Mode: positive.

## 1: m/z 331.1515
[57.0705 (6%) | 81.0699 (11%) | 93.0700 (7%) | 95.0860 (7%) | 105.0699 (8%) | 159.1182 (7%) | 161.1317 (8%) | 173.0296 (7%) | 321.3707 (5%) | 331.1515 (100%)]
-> Best ion formula, uncertain: C17H24NaO5+. Retention time: 353 s.
Peak formulas, by exact mass: 331.1515 C17H24NaO5+ precursor; 161.1317 C12H17+; 105.0699 C8H9+; 95.0860 C7H11+; 93.0700 C7H9+; 81.0699 C6H9+; 57.0705 C4H9+

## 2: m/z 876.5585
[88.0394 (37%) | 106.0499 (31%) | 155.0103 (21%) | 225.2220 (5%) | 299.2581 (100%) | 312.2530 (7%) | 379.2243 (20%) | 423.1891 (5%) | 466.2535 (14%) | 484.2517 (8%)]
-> By mass alone: 106.0499 C3H8NO3+, 88.0394 C3H6NO2+. Retention time: 348 s.

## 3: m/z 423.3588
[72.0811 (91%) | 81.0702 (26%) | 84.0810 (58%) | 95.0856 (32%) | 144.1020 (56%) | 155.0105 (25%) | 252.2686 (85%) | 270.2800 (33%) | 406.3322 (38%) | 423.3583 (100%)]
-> Ion C25H47N2O3+, likely [M+H]+ of C25H46N2O3; structure open. Retention time: 358 s.
Peak formulas, by exact mass: 423.3583 C25H47N2O3+ precursor; 406.3322 C25H44NO3+ loss of NH3; 252.2686 C17H34N+; 144.1020 C7H14NO2+; 95.0856 C7H11+; 84.0810 C5H10N+; 81.0702 C6H9+; 72.0811 C4H10N+

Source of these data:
Source given for the study: environmental samples
Mass spectrometer: Q Exactive
Preparation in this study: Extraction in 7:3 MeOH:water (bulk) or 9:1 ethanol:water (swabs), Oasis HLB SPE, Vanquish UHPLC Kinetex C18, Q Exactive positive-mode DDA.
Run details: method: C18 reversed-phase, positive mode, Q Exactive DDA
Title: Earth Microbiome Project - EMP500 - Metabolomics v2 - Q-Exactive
